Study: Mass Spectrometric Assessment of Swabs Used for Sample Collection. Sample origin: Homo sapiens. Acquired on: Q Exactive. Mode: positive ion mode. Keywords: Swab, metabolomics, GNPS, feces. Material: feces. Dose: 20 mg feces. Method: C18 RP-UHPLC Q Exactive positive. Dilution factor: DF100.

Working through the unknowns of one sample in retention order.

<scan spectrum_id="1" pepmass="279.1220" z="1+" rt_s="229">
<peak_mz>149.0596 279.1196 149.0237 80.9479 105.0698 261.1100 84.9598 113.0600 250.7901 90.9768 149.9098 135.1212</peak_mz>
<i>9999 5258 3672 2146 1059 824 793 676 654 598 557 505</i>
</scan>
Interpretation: By mass alone: 113.0600 C6H9O2+, 105.0698 C8H9+. Candidate ion formulas, none certain: C15H19O5+ 0.89. Top candidate: [M+H]+ of C15H18O5. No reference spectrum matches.

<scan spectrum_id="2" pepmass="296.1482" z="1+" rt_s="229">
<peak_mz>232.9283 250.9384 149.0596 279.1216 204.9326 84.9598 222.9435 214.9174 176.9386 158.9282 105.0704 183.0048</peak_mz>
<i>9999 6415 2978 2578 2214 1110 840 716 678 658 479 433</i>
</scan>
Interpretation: Mass differences fit NH3 to 279.1216. Composition C15H22NO5+; not identified further. This scan alone may not settle the call. Much of the strong signal is not assigned to this ion.

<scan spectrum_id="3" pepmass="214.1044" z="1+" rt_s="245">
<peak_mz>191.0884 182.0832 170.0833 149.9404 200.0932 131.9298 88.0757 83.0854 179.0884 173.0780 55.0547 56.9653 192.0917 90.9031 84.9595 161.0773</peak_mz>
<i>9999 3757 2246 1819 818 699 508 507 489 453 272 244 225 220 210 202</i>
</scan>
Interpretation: By mass alone: 88.0757 C4H10NO+, 83.0854 C6H11+. Formula: undetermined. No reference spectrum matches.

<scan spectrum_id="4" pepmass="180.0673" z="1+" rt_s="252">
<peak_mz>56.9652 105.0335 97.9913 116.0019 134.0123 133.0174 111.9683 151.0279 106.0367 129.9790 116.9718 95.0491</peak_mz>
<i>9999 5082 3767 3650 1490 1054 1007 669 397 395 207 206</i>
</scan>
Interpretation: Probably not a sample metabolite as such: calcium adduct ion, CaC6H15NONa+. (p = 0.58)

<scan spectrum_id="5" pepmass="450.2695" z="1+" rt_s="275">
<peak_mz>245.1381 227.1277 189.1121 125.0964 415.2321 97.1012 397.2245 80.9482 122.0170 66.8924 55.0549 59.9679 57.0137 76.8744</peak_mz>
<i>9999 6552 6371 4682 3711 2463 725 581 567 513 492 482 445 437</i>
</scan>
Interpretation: Mass differences fit H2O + NH3 to 415.2321. Peaks explained: 245.1381 C12H21O5+, 227.1277 C12H19O4+, 189.1121 C9H17O4+, 125.0964 C8H13O+. Best ion formula, uncertain: C21H40NO9+.

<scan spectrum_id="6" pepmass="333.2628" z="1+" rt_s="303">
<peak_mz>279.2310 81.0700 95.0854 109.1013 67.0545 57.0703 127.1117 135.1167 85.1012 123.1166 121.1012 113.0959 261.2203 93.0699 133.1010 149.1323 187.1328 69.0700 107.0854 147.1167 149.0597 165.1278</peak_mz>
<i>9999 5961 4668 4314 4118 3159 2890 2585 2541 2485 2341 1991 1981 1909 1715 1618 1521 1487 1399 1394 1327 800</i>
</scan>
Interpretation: Mass differences fit 3 H2O to 279.2310. Ion C18H37O5+, likely [M+H]+ of C18H36O5; structure open. Class: Fatty Acyls. (p = 0.97).
Structure candidates for C18H36O5 [M+H]+, most likely first: 0.09 9,11,12-trihydroxyoctadecanoic acid, CCCCCCC(O)C(O)CC(O)CCCCCCCC(=O)O | 0.06 10,11,12-trihydroxyoctadecanoic acid, CCCCCCC(O)C(O)C(O)CCCCCCCCC(=O)O | 0.05 9,10,12-trihydroxyoctadecanoic acid, CCCCCCC(O)CC(O)C(O)CCCCCCCC(=O)O | 0.80 none of these

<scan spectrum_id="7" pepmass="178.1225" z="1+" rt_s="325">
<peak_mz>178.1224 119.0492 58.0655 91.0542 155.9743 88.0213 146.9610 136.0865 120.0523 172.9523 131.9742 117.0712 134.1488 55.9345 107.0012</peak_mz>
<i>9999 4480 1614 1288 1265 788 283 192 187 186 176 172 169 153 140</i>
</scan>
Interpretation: Mass differences fit C3H9N to 119.0492. Composition C11H16NO+; not identified further. This scan alone may not settle the call. (p = 0.98).
Structure candidates for C11H16NO [M]+, most likely first: 0.20 trimethyl(phenacyl)azanium, C[N+](C)(C)CC(=O)c1ccccc1 | 0.16 (3-formylphenyl)methyl-trimethylazanium, C[N+](C)(C)Cc1cccc(C=O)c1 | 0.15 (2-formylphenyl)methyl-trimethylazanium, C[N+](C)(C)Cc1ccccc1C=O | 0.03 (4-formylphenyl)methyl-trimethylazanium, C[N+](C)(C)Cc1ccc(C=O)cc1 | 0.46 none of these

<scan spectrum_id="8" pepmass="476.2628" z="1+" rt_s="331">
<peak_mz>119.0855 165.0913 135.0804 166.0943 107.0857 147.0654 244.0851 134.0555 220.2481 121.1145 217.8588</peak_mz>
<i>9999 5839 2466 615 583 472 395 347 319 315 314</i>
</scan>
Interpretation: By mass alone: 135.0804 C9H11O+, 119.0855 C9H11+, 107.0857 C8H11+. Formula: undetermined. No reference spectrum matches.

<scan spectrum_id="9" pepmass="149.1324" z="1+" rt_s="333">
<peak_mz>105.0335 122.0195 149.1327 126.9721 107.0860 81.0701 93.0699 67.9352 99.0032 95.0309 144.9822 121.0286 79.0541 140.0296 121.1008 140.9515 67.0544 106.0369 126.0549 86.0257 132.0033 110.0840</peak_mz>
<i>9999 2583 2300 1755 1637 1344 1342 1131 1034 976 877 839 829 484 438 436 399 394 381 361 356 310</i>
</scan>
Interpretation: Mass differences fit C3H6 to 107.0860, C4H8 to 93.0699, C5H8 to 81.0701. Best ion formula, uncertain: C11H17+.

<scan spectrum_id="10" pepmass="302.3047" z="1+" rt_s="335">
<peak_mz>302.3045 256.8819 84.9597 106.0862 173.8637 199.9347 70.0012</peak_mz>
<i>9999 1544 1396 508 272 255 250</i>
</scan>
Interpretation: Best ion formula, uncertain: C18H40NO2+.

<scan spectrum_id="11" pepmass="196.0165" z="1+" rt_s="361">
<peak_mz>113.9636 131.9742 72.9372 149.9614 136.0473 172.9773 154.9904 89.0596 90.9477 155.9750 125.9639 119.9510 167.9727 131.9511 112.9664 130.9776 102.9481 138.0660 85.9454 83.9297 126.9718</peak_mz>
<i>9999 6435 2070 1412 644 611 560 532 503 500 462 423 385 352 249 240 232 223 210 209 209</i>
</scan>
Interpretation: Reads as inorganic or metal-containing ion. (p = 0.80)

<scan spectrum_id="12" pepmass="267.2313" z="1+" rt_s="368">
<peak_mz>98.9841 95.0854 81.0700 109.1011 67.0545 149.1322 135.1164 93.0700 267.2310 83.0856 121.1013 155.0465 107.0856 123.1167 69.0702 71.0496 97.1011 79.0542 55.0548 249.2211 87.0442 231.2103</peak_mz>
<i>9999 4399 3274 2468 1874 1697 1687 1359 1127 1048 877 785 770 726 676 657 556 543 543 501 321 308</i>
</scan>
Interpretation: Ion C17H31O2+, likely [M+H]+ of C17H30O2; structure open. (p = 0.78)

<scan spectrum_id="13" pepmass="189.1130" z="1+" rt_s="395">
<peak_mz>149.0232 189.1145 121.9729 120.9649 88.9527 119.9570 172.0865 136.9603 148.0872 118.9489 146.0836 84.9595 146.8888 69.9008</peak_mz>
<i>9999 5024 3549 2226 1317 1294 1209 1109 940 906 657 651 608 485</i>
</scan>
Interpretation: Mass differences fit NH3 to 172.0865. Best ion formula, uncertain: C10H13N4+. Much of the strong signal is not assigned to this ion.

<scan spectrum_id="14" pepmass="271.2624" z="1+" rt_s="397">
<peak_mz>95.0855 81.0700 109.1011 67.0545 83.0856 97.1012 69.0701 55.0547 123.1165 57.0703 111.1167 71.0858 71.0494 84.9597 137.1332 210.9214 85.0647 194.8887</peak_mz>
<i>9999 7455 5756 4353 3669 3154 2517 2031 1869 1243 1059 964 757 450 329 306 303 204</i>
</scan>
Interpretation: Ion C17H35O2+, likely [M+H]+ of C17H34O2; structure open. Class: Fatty Acyls. (p = 0.82)

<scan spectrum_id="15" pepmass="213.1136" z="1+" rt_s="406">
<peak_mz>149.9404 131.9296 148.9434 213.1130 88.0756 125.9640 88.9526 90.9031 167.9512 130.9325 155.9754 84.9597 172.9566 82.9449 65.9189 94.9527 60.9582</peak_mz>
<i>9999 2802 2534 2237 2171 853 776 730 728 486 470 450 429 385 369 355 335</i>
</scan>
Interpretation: Reads as inorganic or metal-containing ion. (p = 0.80)

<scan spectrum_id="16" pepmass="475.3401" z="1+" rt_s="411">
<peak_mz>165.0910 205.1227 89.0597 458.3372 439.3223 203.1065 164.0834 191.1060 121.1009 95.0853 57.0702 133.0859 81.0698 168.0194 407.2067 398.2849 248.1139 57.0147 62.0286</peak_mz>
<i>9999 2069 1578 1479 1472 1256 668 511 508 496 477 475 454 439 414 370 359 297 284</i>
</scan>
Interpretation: By mass alone: 121.1009 C9H13+, 89.0597 C4H9O2+. Candidate ion formulas, none certain: C29H47O5+ 0.39. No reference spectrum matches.

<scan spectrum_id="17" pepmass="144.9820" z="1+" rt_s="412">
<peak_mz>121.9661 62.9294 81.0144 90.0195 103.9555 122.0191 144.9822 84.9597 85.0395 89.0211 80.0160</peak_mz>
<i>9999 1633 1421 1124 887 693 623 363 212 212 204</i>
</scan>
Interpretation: Reads as inorganic or metal-containing ion. This scan alone may not settle the call. (p = 0.78)

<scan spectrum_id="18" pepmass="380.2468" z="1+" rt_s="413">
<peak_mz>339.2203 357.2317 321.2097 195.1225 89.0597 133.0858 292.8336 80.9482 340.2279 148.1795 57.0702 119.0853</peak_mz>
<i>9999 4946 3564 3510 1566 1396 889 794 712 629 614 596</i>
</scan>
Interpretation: By mass alone: 133.0858 C6H13O3+, 119.0853 C9H11+, 89.0597 C4H9O2+, 57.0702 C4H9+. Formula: undetermined. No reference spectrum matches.

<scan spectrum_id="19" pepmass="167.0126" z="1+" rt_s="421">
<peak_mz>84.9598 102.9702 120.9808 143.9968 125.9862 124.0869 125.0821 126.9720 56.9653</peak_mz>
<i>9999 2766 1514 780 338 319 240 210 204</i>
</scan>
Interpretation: Reads as inorganic or metal-containing ion. (p = 0.80)

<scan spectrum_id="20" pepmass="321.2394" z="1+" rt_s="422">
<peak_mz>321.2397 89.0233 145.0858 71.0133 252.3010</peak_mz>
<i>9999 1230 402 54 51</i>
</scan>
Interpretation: Best ion formula, uncertain: C18H34NaO3+. This ion alone may not settle the call. (p = 0.84)

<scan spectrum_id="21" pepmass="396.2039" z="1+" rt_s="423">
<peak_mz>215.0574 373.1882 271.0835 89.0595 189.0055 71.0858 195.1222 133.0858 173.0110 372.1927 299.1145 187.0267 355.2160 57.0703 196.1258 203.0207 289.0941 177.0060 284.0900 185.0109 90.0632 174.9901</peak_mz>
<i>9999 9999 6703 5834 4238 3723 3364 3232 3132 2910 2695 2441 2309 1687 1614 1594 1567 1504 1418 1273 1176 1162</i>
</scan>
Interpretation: By mass alone: 133.0858 C6H13O3+, 89.0595 C4H9O2+, 71.0858 C5H11+, 57.0703 C4H9+. Formula: undetermined. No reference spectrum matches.

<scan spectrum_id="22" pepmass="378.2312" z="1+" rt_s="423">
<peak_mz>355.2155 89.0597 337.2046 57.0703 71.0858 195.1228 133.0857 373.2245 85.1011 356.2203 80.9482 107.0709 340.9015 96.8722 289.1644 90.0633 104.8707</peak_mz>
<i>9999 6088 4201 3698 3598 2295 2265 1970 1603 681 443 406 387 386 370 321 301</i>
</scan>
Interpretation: By mass alone: 133.0857 C6H13O3+, 89.0597 C4H9O2+, 85.1011 C6H13+, 71.0858 C5H11+, 57.0703 C4H9+. Formula: undetermined. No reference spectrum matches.
